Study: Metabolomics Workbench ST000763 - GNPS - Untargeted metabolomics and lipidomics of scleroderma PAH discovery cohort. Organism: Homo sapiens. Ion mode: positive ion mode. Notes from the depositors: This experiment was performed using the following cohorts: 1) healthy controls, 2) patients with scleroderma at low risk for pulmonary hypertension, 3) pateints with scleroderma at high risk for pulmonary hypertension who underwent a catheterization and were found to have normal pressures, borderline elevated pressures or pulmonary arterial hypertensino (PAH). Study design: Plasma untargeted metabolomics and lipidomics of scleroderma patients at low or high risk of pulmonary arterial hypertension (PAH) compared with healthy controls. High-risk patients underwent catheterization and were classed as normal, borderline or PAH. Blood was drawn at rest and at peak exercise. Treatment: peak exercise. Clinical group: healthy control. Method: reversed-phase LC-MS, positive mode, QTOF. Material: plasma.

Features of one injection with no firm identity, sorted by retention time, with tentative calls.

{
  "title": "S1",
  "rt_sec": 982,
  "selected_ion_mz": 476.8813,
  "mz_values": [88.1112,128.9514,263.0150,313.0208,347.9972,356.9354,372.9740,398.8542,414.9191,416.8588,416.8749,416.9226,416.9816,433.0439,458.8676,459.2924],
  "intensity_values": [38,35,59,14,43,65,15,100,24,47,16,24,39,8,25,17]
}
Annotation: Likely inorganic or metal-containing ion.

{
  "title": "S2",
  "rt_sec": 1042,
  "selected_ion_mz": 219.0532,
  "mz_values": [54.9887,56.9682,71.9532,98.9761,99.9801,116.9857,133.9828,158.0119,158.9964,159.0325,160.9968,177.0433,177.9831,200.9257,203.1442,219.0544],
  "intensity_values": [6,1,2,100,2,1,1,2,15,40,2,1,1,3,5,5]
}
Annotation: Likely metal adduct ion.

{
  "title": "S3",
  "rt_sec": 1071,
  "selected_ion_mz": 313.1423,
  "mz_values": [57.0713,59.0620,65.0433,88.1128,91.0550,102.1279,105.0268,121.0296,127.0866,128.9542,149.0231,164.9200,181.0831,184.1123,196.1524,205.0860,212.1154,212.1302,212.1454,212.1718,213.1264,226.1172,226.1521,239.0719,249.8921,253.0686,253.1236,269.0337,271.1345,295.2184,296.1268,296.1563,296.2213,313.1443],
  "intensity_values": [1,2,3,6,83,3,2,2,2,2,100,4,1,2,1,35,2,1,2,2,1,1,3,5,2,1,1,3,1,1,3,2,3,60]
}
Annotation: Likely Benzyl butyl phthalate, CCCCOC(=O)c1ccccc1C(=O)OCc1ccccc1 or a close isomer (C19H20O4, [M+H]+). Class: Benzene and substituted derivatives. A better scan would help confirm this.
Peaks: 313.1443: precursor | 205.0860: C12H13O3+ | 149.0231: C8H5O3+ | 91.0550: C7H7+
Possible structures for C19H20O4 [M+H]+ (probability): Benzyl butyl phthalate, CCCCOC(=O)c1ccccc1C(=O)OCc1ccccc1: 0.77 | other: 0.23

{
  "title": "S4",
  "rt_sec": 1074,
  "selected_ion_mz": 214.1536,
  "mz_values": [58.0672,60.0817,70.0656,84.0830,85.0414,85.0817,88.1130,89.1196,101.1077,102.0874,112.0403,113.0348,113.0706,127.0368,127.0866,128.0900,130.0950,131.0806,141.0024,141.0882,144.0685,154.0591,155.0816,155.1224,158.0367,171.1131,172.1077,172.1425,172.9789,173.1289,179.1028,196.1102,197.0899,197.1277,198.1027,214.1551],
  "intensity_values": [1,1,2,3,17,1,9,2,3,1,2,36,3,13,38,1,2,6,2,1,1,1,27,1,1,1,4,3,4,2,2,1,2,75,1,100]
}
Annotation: Best ion formula, uncertain: C10H20N3O2+.
Peaks: 214.1551: precursor | 197.1277: C10H17N2O2+ | 172.1077: C7H14N3O2+ | 155.0816: C7H11N2O2+ | 127.0866: C6H11N2O+ | 113.0706: C5H9N2O+ | 113.0348: C4H5N2O2+ | 88.1130: C5H14N+

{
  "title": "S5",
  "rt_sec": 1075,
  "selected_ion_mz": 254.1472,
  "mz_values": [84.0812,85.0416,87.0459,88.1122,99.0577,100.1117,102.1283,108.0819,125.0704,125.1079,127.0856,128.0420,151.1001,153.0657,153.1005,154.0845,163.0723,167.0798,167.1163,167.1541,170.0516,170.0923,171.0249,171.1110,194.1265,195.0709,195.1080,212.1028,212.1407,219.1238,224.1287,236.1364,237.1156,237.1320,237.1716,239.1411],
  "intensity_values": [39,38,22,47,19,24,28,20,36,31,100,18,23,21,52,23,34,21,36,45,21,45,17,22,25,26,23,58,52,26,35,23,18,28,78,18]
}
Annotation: Precursor loses H2O to 236.1364, C2H4O2 to 194.1265. Low-mass fragments fit 125.1079 C7H13N2+, 102.1283 C6H16N+, 100.1117 C6H14N+, 88.1122 C5H14N+, 84.0812 C5H10N+. Formula: undetermined. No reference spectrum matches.

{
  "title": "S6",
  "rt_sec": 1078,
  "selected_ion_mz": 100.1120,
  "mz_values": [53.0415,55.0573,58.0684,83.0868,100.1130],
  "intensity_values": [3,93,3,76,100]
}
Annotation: The ion is C6H14N+. A better scan would help confirm this.

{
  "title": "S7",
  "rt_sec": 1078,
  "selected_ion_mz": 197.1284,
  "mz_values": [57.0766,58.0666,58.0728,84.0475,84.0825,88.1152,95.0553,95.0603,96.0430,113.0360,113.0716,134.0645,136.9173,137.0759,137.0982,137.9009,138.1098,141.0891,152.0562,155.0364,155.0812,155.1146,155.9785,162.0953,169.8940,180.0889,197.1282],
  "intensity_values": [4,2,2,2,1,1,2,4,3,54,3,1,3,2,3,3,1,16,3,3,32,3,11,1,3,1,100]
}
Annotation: Best ion formula, uncertain: C10H17N2O2+. A better scan would help confirm this.

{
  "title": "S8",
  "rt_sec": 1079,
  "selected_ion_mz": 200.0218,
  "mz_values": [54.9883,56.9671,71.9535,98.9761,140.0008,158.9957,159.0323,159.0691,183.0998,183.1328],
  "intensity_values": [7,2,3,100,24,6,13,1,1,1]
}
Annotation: Probably not a sample metabolite as such: calcium adduct ion, CaC6H10NO4+.

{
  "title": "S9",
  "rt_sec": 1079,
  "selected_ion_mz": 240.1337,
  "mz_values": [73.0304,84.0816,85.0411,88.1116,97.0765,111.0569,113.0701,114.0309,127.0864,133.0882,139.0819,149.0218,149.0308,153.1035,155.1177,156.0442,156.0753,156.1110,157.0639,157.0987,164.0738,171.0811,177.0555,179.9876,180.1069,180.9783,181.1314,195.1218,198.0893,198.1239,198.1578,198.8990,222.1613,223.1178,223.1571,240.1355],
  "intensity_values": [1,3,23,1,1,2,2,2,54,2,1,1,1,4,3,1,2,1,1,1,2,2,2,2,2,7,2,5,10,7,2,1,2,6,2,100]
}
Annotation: Precursor loses C2H2O to 198.1239. Low-mass fragments fit 84.0816 C5H10N+. Formula: undetermined. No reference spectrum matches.

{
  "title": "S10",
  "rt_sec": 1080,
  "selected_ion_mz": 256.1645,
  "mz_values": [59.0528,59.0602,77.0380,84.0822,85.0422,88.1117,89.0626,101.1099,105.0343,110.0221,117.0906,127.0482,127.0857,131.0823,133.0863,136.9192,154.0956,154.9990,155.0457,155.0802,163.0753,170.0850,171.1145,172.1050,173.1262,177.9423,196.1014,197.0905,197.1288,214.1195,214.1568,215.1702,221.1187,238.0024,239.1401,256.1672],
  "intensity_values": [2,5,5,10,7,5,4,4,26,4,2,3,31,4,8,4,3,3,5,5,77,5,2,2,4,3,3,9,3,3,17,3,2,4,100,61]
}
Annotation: Best ion formula, uncertain: C12H22N3O3+.
Peaks: 256.1672: precursor | 239.1401: C12H19N2O3+ | 163.0753: C10H11O2+ | 155.0457: C6H7N2O3+ | 105.0343: C7H5O+ | 88.1117: C5H14N+ | 77.0380: C6H5+ | 59.0602: C2H7N2+

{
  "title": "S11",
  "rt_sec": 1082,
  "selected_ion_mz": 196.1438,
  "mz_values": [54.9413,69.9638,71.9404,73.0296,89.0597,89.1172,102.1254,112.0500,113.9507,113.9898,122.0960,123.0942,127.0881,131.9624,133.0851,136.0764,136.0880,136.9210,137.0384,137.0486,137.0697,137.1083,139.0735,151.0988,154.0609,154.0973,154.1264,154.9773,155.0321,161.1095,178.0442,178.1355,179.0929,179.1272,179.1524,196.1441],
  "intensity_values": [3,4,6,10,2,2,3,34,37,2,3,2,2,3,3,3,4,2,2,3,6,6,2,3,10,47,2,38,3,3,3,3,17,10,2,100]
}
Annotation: Precursor loses C3H6 to 154.0973, C3H9N to 137.0697. Low-mass fragments fit 154.0973 C7H12N3O+, 137.1083 C8H13N2+, 136.0764 C8H10NO+, 122.0960 C8H12N+, 112.0500 C4H6N3O+. Formula: undetermined. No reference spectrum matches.

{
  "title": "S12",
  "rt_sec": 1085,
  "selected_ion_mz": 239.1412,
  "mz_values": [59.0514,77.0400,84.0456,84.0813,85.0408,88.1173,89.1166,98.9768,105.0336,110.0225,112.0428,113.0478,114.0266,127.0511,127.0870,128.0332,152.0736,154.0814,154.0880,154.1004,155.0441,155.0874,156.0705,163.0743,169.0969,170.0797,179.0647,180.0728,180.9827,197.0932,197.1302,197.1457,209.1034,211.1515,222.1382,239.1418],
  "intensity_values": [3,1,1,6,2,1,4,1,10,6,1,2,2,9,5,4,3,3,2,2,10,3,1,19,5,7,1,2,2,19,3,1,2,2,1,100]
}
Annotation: Precursor loses C2H2O to 197.1302, C3H6 to 197.0932. Low-mass fragments fit 127.0870 C6H11N2O+, 84.0813 C5H10N+. Formula: undetermined. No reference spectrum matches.

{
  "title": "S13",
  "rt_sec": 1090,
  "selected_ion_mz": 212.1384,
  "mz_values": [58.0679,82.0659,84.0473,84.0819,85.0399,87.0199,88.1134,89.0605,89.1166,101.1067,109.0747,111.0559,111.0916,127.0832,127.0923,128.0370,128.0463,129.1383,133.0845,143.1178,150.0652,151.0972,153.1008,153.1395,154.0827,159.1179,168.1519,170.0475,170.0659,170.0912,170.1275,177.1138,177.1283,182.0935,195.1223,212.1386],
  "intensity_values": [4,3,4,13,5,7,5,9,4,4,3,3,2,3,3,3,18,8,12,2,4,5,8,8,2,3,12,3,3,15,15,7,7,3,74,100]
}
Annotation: Precursor loses C2H2O to 170.1275, C3H6 to 170.0912. Low-mass fragments fit 153.1395 C9H17N2+, 129.1383 C7H17N2+, 101.1067 C5H13N2+, 89.0605 C4H9O2+, 85.0399 C3H5N2O+. Formula: undetermined. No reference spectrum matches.

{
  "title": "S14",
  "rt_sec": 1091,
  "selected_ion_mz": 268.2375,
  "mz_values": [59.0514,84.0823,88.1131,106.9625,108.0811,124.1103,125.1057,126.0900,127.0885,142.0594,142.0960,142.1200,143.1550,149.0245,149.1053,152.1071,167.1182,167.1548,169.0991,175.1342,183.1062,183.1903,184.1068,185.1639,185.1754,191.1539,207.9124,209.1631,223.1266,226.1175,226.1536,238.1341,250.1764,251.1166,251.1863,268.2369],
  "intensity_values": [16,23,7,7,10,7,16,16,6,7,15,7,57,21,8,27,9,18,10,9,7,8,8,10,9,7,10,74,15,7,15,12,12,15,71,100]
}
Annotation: Precursor loses C3H9N to 209.1631. Low-mass fragments fit 167.1548 C10H19N2+, 167.1182 C9H15N2O+, 143.1550 C8H19N2+, 108.0811 C7H10N+. Formula: undetermined. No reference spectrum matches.

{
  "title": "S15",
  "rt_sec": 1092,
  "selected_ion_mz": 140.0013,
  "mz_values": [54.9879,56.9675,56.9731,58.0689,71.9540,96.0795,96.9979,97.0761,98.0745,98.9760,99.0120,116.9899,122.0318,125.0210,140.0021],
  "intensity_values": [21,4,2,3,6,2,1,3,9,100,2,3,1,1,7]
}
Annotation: Likely inorganic or metal-containing ion.

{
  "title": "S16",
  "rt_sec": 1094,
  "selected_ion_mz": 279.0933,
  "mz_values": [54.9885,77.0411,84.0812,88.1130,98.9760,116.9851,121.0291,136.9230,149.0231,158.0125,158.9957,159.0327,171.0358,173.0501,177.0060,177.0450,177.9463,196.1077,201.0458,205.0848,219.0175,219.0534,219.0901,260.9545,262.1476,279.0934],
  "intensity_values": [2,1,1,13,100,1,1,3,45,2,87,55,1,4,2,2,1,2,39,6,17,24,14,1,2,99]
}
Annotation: The ion is C18H16OP+. Much of the strong signal is not assigned to this ion.
